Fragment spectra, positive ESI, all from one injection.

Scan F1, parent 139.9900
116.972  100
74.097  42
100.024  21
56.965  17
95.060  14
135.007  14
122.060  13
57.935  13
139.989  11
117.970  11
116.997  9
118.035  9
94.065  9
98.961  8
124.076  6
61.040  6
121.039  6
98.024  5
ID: Likely inorganic or metal-containing ion. Confidence 0.80. Elutes at 14 s.

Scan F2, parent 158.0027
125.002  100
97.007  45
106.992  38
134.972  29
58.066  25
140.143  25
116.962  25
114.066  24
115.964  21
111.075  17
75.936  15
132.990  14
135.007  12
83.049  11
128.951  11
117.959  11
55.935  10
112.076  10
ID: No formula scored well. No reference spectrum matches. Elutes at 14 s.

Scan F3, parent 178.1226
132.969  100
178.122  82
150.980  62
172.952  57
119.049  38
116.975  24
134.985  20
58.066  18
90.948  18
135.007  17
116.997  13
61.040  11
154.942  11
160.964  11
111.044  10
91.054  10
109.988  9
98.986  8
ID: Tentative composition C11H16NO+. Some main peaks are unassigned, so the spectrum may be mixed. Elutes at 17 s.

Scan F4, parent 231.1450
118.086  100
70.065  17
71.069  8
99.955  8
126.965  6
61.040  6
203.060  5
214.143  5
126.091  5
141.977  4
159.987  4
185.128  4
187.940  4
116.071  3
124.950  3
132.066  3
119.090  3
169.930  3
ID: Tentative composition C9H19N4O3+. Class: Carboxylic acids and derivatives. Confidence 0.81. Elutes at 18 s.
Ranked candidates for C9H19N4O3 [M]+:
C[N+](C)(C)CC(=O)OCCOCCN=[N+]=[N-] (in silico), p=16%
other, p=84%
Peaks:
70.065: C4H8N+
118.086: C5H12NO2+
126.091: C7H12NO+

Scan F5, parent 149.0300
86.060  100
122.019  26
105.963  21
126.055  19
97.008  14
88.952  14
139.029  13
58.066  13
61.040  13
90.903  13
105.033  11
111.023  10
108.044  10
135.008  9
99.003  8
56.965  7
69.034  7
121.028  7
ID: Losses from the precursor: HCN to 122.019. No formula scored well. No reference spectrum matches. Elutes at 19 s.

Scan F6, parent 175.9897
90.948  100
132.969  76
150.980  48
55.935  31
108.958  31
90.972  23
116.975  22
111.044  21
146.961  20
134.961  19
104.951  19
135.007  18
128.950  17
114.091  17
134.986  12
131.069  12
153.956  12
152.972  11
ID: Likely iron adduct ion: FeC6H9ONa+. Confidence 0.97. Elutes at 26 s.

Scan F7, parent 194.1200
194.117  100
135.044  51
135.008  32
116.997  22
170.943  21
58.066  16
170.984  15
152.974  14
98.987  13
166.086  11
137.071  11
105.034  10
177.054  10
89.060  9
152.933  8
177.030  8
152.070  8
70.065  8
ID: Likely formula C11H15NO2 ([M+H]+, ion C11H16NO2+). Elutes at 33 s.

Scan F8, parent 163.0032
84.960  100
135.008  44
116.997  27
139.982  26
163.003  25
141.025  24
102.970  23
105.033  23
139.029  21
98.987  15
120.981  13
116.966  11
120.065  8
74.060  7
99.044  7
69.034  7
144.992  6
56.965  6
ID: Likely calcium adduct ion: CaC3H6N3ONa+. Confidence 0.55. Elutes at 47 s.

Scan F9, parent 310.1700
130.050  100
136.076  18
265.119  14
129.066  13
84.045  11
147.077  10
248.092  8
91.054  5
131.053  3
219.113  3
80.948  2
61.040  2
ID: By mass alone: 136.076 C8H10NO+, 84.045 C4H6NO+. Often a marker: 136.076 (tyrosine immonium); isomers are possible. No formula scored well. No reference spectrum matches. Elutes at 96 s.

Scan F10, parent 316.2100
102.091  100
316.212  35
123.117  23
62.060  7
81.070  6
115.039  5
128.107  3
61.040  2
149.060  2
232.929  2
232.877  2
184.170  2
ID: Likely formula C16H29NO5 ([M+H]+, ion C16H30NO5+). Class: Fatty Acyls. Confidence 0.90. Elutes at 116 s.
Ranked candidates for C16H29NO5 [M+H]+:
COC(=O)CCC(=O)OCCN1C(C)(C)CC(O)CC1(C)C, p=11%
CC1(C)CC(OC(=O)CCCC(=O)O)CC(C)(C)N1CCO (in silico), p=3%
COC(=O)CCC(=O)OC1CC(C)(C)N(CCO)C(C)(C)C1 (in silico), p=3%
other, p=83%
Peaks:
62.060: C2H8NO+
81.070: C6H9+
102.091: C5H12NO+
115.039: C5H7O3+
123.117: C9H15+
316.212: precursor

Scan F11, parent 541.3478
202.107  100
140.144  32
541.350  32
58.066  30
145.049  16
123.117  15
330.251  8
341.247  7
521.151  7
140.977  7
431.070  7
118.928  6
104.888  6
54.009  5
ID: Likely formula C28H48N2O8 ([M+H]+, ion C28H49N2O8+). Confidence 0.88. Elutes at 144 s.
Ranked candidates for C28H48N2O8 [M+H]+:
CC1(C)CC(OC(=O)CCC(=O)OCCOC(=O)CCC(=O)OC2CC(C)(C)NC(C)(C)C2)CC(C)(C)N1 (in silico), p=16%
other, p=84%
Peaks:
58.066: C3H8N+
123.117: C9H15+
140.144: C9H18N+
145.049: C6H9O4+
202.107: C9H16NO4+
541.350: precursor

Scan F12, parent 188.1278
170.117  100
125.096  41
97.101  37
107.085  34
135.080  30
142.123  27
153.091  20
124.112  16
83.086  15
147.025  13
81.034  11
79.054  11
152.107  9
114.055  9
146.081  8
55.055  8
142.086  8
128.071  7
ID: [M+H]+ of C9H17NO3; best candidate, uncertain: 9-amino-9-oxononanoic acid, NC(=O)CCCCCCCC(=O)O. Class: Fatty Acyls. Confidence 0.50. Elutes at 152 s.
Ranked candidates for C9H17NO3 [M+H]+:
9-amino-9-oxononanoic acid, NC(=O)CCCCCCCC(=O)O, p=50%
8-amino-7-oxononanoic acid, CC(N)C(=O)CCCCCC(=O)O, p=7%
8-amino-2-methyl-8-oxooctanoic acid, CC(CCCCCC(N)=O)C(=O)O, p=5%
other, p=38%
Peaks:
55.055: C4H7+
79.054: C6H7+
81.034: C5H5O+
83.086: C6H11+
97.101: C7H13+
107.085: C8H11+
114.055: C5H8NO2+
124.112: C8H14N+
125.096: C8H13O+
128.071: C6H10NO2+
135.080: C9H11O+
142.086: C7H12NO2+
142.123: C8H16NO+
146.081: C6H12NO3+
152.107: C9H14NO+
153.091: C9H13O2+
170.117: C9H16NO2+

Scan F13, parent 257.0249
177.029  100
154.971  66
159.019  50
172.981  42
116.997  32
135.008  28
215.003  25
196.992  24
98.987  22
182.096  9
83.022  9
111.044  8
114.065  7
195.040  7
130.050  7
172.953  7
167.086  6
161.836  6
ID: By mass alone: 130.050 C5H8NO3+. No formula scored well. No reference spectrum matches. Elutes at 183 s.

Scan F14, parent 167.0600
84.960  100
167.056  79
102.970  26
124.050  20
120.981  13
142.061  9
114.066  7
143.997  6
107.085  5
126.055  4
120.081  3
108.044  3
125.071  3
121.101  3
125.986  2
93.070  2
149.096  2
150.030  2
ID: No formula scored well. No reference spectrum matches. Elutes at 185 s.

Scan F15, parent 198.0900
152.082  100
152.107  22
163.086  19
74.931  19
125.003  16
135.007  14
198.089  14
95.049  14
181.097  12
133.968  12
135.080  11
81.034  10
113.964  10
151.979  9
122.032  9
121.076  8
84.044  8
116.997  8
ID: By mass alone: 135.080 C9H11O+, 121.076 C7H9N2+, 95.049 C6H7O+, 84.044 C4H6NO+, 81.034 C5H5O+. No formula scored well. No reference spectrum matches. Elutes at 215 s.

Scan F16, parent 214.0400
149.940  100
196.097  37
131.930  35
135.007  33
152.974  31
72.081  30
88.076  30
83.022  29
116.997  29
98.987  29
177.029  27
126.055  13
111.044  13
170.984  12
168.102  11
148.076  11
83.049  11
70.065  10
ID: By mass alone: 72.081 C4H10N+, 70.065 C4H8N+. No formula scored well. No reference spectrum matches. Elutes at 218 s.

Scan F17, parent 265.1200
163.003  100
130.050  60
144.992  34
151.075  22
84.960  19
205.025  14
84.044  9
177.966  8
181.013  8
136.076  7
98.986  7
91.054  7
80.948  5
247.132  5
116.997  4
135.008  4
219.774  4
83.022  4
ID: By mass alone: 136.076 C8H10NO+, 130.050 C5H8NO3+, 91.054 C7H7+, 84.044 C4H6NO+. No formula scored well. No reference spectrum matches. Elutes at 221 s.

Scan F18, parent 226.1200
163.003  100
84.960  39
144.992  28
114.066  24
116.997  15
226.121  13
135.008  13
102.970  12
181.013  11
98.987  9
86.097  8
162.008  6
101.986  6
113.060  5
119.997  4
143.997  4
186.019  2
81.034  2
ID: By mass alone: 114.066 C4H8N3O+, 113.060 C6H9O2+, 86.097 C5H12N+. No formula scored well. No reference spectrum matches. Elutes at 234 s.

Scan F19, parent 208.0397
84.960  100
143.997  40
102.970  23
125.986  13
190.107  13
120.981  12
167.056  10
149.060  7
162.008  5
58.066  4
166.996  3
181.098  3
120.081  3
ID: Likely calcium adduct ion: CaC7H10N3O2+. Confidence 0.80. Elutes at 243 s.

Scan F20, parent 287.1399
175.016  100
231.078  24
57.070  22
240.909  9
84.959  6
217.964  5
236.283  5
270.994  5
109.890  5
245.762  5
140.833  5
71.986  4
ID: Tentative composition C16H24KO2+. Another ion of the same compound would help confirm this. Confidence 0.53. Elutes at 272 s.
Peaks:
57.070: C4H9+
175.016: C8H8KO2+
231.078: C12H16KO2+

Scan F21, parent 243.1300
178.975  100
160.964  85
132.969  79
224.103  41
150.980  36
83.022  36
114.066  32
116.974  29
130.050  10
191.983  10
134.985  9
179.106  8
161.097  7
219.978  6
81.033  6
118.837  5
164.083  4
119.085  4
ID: No formula scored well. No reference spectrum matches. Elutes at 304 s.

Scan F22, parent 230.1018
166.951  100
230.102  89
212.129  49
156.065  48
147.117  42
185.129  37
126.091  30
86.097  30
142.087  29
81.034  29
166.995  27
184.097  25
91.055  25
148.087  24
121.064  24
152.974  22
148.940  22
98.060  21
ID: Losses from the precursor: CH2O2 to 184.097, C5H8O4 to 98.060. By mass alone: 156.065 C7H10NO3+, 142.087 C7H12NO2+, 98.060 C5H8NO+, 91.055 C7H7+, 86.097 C5H12N+, 81.034 C5H5O+. Often a marker: 91.055 (benzyl or tropylium), 86.097 (leucine or isoleucine immonium); isomers are possible. No formula scored well. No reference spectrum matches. Elutes at 365 s.

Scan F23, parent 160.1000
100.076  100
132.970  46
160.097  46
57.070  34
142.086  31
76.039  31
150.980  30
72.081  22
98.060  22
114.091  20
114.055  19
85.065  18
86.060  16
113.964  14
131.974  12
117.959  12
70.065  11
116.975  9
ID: No formula scored well. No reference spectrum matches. Elutes at 395 s.

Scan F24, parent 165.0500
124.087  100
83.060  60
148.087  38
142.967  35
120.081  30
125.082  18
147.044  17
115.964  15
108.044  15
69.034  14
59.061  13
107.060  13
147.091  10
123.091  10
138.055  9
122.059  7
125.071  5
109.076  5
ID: By mass alone: 59.061 C2H7N2+. No formula scored well. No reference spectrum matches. Elutes at 451 s.

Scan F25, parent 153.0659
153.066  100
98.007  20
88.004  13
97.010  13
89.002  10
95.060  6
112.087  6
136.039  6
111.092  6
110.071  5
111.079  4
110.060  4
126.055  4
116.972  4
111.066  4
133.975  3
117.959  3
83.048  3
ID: Likely formula C7H8N2O2 ([M+H]+, ion C7H9N2O2+). Elutes at 587 s.

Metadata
Instrument: Q Exactive
Run type: blank
Method: C18 RP-UHPLC positive mode, Q Exactive
Study: SEED Grants - - Urine
Keywords: GNPS, Urine, SEED Grants, Metabolomics
